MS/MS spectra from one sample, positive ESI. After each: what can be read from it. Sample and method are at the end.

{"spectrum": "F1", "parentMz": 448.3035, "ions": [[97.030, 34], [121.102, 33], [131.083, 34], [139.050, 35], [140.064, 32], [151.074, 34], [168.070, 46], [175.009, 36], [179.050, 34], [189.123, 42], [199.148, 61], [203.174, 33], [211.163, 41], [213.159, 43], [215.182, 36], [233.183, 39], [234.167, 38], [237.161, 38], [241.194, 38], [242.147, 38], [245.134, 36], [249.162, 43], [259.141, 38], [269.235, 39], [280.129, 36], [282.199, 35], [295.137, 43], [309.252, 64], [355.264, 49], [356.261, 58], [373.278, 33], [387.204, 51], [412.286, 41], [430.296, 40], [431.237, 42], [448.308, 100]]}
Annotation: Tentative composition C26H42NO5+. This scan alone may not settle the call. Much of the strong signal is not assigned to this ion. tR 279 s.

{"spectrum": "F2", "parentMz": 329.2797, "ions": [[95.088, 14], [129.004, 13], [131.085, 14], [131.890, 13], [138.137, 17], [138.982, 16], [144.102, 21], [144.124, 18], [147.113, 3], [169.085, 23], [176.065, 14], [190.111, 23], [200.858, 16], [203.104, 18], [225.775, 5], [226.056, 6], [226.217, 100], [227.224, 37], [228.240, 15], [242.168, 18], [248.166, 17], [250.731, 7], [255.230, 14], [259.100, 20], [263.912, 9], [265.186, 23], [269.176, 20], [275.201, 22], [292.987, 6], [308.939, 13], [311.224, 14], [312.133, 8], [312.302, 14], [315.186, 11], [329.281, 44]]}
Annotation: Tentative composition C18H37N2O3+. tR 267 s.

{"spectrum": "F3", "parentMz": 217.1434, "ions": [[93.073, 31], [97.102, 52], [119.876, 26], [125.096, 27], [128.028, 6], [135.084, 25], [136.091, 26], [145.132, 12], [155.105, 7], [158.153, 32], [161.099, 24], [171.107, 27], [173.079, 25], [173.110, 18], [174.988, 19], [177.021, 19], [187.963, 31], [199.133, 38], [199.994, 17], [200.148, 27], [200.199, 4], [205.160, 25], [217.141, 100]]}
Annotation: Ion C11H21O4+, likely [M+H]+ of C11H20O4; structure open. Much of the strong signal is not assigned to this ion. tR 264 s.

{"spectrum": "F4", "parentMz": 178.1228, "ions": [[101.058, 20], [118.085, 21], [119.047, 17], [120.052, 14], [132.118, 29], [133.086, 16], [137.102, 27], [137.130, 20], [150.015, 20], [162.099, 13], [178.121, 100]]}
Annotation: The ion is C11H16NO+. This scan alone may not settle the call. tR 273 s.

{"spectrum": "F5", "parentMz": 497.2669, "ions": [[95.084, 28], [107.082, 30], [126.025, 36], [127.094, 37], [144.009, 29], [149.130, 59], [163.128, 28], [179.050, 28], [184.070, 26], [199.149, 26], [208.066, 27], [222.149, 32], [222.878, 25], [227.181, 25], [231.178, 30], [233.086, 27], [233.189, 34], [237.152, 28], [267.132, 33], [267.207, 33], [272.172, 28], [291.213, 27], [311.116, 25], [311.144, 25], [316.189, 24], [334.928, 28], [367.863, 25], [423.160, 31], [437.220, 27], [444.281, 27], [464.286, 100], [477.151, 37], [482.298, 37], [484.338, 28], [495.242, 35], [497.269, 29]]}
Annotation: [M+H]+ of C25H40N2O6S; a weak lead is LTD4, CCCCCC=CCC=CC=CC=CC(SCC(N)C(=O)NCC(=O)O)C(O)CCCC(=O)O or something close to it. This scan alone may not settle the call. Estimated probability 0.51. tR 270 s.
Structure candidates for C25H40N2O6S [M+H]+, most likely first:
- LTD4, CCCCCC=CCC=CC=CC=CC(SCC(N)C(=O)NCC(=O)O)C(O)CCCC(=O)O 51%
- other 49%
Peak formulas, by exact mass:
- 497.269 C25H41N2O6S+ (precursor)
- 316.189 C19H26NO3+
- 311.144 C15H23N2O3S+
- 291.213 C19H31S+
- 267.207 C15H27N2O2+
- 267.132 C13H19N2O4+
- 237.152 C11H25O3S+
- 233.189 C16H25O+
- 231.178 C13H27OS+
- 227.181 C14H27S+
- 222.149 C13H20NO2+
- 199.149 C15H19+
- 179.050 C13H7O+
- 107.082 C3H11N2O2+

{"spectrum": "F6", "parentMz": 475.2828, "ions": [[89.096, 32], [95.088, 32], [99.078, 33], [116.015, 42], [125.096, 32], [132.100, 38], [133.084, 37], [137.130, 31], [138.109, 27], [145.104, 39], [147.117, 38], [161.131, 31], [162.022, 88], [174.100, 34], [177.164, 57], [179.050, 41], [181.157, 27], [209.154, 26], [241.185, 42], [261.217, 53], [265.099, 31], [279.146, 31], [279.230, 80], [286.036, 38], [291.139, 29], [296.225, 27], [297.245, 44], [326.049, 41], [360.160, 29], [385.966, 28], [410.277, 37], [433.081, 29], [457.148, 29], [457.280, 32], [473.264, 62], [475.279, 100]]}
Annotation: Tentative composition C23H43N2O6S+. Likely class: Carboxylic acids and derivatives. This scan alone may not settle the call. Estimated probability 0.77. tR 266 s.
Peak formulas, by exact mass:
- 475.279 C23H43N2O6S+ (precursor)
- 291.139 C12H23N2O4S+
- 261.217 C13H29N2O3+
- 209.154 C13H21O2+
- 179.050 C13H7O+
- 177.164 C13H21+
- 162.022 C5H8NO3S+
- 161.131 C12H17+
- 147.117 C11H15+
- 145.104 C8H17S+
- 125.096 C8H13O+
- 116.015 C4H6NOS+
- 89.096 C5H13O+

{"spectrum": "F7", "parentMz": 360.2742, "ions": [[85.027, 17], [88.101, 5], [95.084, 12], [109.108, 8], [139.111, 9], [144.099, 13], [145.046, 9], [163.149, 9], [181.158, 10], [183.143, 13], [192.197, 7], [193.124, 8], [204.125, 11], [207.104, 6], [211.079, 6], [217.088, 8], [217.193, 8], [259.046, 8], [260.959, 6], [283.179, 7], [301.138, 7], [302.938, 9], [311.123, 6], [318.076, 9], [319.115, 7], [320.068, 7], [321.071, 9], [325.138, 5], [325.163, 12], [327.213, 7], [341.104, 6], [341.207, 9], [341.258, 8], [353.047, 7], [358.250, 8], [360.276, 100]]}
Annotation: Tentative composition C19H38NO5+. This scan alone may not settle the call. tR 267 s.

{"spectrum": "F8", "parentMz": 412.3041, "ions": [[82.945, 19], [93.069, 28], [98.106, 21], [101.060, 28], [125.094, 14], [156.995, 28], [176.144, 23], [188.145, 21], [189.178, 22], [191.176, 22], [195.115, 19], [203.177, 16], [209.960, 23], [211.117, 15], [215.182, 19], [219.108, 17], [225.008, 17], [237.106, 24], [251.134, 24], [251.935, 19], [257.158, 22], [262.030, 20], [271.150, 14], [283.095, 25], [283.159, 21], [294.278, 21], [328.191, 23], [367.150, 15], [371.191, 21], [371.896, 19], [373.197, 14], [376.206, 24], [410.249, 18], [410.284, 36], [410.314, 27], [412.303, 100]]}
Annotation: Tentative composition C23H42NO5+. This scan alone may not settle the call. Much of the strong signal is not assigned to this ion. tR 275 s.

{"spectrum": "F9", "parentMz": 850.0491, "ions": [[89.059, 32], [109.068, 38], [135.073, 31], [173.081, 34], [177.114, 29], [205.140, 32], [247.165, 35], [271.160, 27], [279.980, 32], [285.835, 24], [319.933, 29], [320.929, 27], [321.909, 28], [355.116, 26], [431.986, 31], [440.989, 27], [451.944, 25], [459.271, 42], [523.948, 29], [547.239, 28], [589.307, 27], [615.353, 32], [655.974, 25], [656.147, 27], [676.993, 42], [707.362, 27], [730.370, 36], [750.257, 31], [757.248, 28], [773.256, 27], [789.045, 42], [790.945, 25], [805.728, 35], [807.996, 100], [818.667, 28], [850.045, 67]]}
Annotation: Mass differences fit C3H6 to 807.996. By mass alone: 89.059 C4H9O2+. Possible markers: 89.059 (polyethylene glycol unit). No confident formula. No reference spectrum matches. tR 268 s.

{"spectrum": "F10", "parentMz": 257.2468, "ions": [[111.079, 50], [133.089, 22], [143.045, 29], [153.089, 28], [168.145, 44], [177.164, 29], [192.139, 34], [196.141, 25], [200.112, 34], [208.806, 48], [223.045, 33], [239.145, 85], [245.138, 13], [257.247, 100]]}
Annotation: Tentative composition C16H33O2+. This scan alone may not settle the call. Much of the strong signal is not assigned to this ion. tR 275 s.

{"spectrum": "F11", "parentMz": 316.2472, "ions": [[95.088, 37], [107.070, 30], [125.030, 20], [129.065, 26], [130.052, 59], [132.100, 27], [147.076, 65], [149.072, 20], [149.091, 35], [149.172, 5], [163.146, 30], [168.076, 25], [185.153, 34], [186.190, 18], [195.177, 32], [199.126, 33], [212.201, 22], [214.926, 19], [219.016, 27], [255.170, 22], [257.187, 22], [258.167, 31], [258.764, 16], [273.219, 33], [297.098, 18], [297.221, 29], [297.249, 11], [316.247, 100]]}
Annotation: The ion is C17H34NO4+. This scan alone may not settle the call. Much of the strong signal is not assigned to this ion. tR 272 s.

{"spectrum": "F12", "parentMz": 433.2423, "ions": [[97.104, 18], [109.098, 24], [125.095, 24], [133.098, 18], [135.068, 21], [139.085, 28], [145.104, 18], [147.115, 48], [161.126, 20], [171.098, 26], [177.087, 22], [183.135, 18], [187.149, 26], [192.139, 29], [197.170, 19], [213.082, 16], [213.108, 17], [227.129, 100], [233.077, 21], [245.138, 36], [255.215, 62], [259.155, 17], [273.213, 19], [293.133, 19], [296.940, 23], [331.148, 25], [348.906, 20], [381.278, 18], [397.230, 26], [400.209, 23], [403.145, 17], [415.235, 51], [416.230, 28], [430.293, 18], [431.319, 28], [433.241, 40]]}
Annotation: Tentative composition C21H37O9+. This scan alone may not settle the call. Much of the strong signal is not assigned to this ion. tR 270 s.

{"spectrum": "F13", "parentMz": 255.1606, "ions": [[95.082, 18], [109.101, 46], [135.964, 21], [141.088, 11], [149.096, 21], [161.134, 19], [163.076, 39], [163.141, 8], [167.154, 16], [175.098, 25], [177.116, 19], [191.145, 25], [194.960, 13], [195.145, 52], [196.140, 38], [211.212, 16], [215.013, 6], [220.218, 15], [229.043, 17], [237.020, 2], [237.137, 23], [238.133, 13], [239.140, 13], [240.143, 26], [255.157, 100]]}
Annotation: Tentative composition C14H23O4+. This scan alone may not settle the call. Much of the strong signal is not assigned to this ion. tR 276 s.

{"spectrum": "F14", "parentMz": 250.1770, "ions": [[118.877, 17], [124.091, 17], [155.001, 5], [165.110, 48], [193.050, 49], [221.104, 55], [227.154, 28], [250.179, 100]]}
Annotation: Tentative composition C13H25NNaO2+. Another ion of the same compound would help confirm this. Much of the strong signal is not assigned to this ion. tR 275 s.

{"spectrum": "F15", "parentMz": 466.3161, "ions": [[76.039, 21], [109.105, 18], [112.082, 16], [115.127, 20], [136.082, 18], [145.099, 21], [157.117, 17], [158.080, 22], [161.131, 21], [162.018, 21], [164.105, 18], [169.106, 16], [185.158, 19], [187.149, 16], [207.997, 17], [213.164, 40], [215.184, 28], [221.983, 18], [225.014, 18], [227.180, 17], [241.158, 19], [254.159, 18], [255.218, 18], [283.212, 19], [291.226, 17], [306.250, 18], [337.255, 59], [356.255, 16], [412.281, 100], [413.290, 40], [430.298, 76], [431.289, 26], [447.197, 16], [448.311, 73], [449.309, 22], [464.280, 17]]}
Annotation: [M+H]+ of C26H43NO6; a weak lead is glycocholic acid, CC(CCC(=O)NCC(=O)O)C1CCC2C3C(O)CC4CC(O)CCC4(C)C3CC(O)C12C or something close to it. Likely class: Steroids and steroid derivatives. Estimated probability 0.58. tR 265 s.
Peak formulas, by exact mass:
- 430.298 C26H40NO4+ loss of 2 H2O
- 413.290 C23H41O6+ loss of C3H3N
- 337.255 C24H33O+
- 254.159 C10H24NO6+
- 241.158 C17H21O+
- 227.180 C17H23+
- 213.164 C16H21+
- 187.149 C14H19+
- 161.131 C12H17+
- 158.080 C7H12NO3+
- 76.039 C2H6NO2+

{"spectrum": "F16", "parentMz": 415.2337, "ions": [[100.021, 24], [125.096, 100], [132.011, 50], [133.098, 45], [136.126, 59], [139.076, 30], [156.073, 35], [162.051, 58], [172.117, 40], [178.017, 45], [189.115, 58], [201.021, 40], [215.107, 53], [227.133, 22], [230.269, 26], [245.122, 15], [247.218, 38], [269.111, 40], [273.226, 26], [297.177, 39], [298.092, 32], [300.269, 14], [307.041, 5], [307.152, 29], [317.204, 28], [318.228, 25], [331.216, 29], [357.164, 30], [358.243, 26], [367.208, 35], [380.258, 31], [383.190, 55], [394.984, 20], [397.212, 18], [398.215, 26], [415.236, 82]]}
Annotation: Tentative composition C21H35O8+. Possibly formed in the source. Much of the strong signal is not assigned to this ion. tR 264 s.

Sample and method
Source: Homo sapiens
Mass spectrometer: maXis
Material: skin swab, Armpit
Time: week 6
Clinical group: healthy
Method: C18 positive ESI, maXis Q-TOF
Treatment: common beauty products applied
Title: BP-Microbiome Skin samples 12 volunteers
